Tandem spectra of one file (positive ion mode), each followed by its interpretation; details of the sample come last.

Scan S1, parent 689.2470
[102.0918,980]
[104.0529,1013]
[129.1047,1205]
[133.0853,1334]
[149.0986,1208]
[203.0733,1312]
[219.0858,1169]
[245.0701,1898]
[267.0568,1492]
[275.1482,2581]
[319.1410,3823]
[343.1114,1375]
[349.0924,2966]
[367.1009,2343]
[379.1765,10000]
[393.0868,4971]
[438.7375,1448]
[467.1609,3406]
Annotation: Tentative formulas, best first: C38H38N2NaO9+, score 0.22. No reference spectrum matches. It comes off at 12.6 min.

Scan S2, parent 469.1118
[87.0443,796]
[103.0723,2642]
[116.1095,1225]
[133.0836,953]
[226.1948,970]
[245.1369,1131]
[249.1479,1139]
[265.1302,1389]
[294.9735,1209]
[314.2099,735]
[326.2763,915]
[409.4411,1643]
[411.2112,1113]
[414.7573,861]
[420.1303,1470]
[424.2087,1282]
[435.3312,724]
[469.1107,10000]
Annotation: Ion formula probably C22H22NaO10+. It comes off at 12.3 min.

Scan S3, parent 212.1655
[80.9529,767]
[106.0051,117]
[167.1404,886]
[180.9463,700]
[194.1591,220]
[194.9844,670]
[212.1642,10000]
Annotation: Ion formula probably C12H22NO2+. It comes off at 12.3 min.

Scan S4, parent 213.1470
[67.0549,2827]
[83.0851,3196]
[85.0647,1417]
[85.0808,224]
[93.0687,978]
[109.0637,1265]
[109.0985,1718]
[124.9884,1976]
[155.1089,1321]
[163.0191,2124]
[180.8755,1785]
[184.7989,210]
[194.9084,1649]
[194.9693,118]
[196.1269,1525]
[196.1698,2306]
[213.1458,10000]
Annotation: Ion formula C10H22NaO3+; adduct and structure open. This ion alone may not settle the call. It comes off at 12.5 min.

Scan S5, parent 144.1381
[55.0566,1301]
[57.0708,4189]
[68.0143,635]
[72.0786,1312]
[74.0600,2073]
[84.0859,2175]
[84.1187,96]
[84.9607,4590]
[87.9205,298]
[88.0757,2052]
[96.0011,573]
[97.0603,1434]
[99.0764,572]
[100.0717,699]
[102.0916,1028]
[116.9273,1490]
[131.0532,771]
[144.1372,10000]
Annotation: Ion formula C8H18NO+; adduct and structure open. A better scan would help confirm this. It comes off at 12.3 min.

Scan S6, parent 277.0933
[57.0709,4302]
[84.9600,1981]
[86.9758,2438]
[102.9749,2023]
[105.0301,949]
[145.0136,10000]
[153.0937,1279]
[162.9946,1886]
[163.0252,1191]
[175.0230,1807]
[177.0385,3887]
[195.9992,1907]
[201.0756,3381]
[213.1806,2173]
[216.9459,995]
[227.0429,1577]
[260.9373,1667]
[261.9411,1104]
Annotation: No confident formula. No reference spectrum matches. It comes off at 12.5 min.

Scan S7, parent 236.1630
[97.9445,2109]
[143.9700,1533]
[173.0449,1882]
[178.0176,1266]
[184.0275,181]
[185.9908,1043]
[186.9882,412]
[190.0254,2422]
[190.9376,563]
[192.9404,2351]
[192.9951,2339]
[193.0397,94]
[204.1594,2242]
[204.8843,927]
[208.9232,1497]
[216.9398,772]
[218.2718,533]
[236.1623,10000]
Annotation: Ion formula C12H23NNaO2+; adduct and structure open. This ion alone may not settle the call. Much of the strong signal is not assigned to this ion. It comes off at 12.4 min.

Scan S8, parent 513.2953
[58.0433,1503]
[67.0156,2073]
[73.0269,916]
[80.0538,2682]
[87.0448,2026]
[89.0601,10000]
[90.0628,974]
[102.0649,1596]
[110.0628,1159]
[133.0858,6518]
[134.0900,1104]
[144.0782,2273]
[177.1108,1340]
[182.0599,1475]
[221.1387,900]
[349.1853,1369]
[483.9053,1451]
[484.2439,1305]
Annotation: No confident formula. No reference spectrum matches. It comes off at 12.2 min.

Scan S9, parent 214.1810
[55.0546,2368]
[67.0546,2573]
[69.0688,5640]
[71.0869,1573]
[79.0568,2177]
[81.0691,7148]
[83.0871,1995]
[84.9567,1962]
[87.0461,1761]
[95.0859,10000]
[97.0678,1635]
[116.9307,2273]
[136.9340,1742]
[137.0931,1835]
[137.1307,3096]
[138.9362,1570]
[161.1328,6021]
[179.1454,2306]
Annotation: Likely formula C12H23NO2 ([M+H]+, ion C12H24NO2+). It comes off at 12.4 min.

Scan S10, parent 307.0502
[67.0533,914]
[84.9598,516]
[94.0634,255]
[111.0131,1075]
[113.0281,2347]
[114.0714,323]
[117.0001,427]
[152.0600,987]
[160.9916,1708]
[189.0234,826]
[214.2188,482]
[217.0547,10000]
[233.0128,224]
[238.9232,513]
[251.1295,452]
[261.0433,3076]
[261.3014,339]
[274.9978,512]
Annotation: Neutral losses: CH2O2 to 261.0433, C6H10O4 to 160.9916. No confident formula. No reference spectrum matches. It comes off at 12.5 min.

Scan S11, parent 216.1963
[55.0542,7788] "C4H7+ (loss of C8H19NO2)"
[57.0706,6338] "C4H9+ (loss of C8H17NO2)"
[67.0536,1070] "C5H7+ (loss of C7H19NO2)"
[69.0693,3892] "C5H9+ (loss of C7H17NO2)"
[71.0503,1692]
[81.0688,2258]
[83.0839,10000]
[95.0848,5479] "C7H11+ (loss of C5H15NO2)"
[97.0647,3687] "C6H9O+ (loss of C6H17NO)"
[97.1041,2820]
[109.1022,2003] "C8H13+ (loss of C4H13NO2)"
[121.1014,4646] "C9H13+ (loss of C3H13NO2)"
[139.0594,2155]
[151.9469,3655]
[163.1475,8784] "C12H19+ (loss of 2 H2O + NH3)"
[166.9974,1010]
[173.0437,1389]
[181.1583,2328] "C12H21O+ (loss of H2O + NH3)"
Annotation: Ion formula C12H26NO2+; adduct and structure open. It comes off at 12.6 min.

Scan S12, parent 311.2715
[57.0715,421]
[69.0355,555]
[84.9597,419]
[99.0912,341]
[100.1122,8633] "C6H14N+"
[129.0917,411] "C7H13O2+ (loss of C11H22N2)"
[153.1263,381]
[179.0397,556]
[210.1518,410]
[217.0533,1068]
[230.9544,559]
[244.0203,423]
[247.1312,508]
[263.0354,798]
[279.1979,431]
[293.1430,368]
[293.2600,6997] "C18H33N2O+ (loss of H2O)"
[311.2693,10000] "precursor"
Annotation: Ion formula probably C18H35N2O2+. It comes off at 12.5 min.

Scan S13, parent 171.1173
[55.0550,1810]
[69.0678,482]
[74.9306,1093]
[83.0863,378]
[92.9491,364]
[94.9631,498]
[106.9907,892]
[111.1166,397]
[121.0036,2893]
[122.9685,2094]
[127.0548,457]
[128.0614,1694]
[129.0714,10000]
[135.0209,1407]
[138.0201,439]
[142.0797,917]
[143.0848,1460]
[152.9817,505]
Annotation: Ion formula probably C13H15+. This spectrum alone may not be enough to confirm it. Much of the strong signal is not assigned to this ion. It comes off at 12.4 min.

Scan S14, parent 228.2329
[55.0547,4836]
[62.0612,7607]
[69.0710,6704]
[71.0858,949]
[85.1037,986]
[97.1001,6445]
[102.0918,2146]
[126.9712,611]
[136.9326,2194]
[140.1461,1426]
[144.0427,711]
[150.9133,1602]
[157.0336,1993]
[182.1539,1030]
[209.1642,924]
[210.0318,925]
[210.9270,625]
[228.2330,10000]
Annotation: Likely formula C14H29NO ([M+H]+, ion C14H30NO+). It comes off at 12.3 min.

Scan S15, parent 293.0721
[160.9892,868]
[217.0529,413]
[218.9968,210]
[242.8218,710]
[245.0822,822]
[260.8241,243]
[261.0449,10000] "C11H9N4O2S+ (loss of CH4O)"
[262.0843,254]
[278.1791,731]
[284.1313,1019]
[293.0717,7095] "precursor"
Annotation: Ion formula probably C12H13N4O3S+. A better scan would help confirm this. It comes off at 12.5 min.

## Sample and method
Sample origin: Mus musculus
Acquired on: 6545 Q-TOF LC/MS
Extract: chloroform-methanol-water (1:3:1)
Treatment: ARDS, sham treatment
Health: ARDS
Material: bronchoalveolar lavage fluid
Latitude and longitude as deposited: 40.00 N, 83.02 W
Study: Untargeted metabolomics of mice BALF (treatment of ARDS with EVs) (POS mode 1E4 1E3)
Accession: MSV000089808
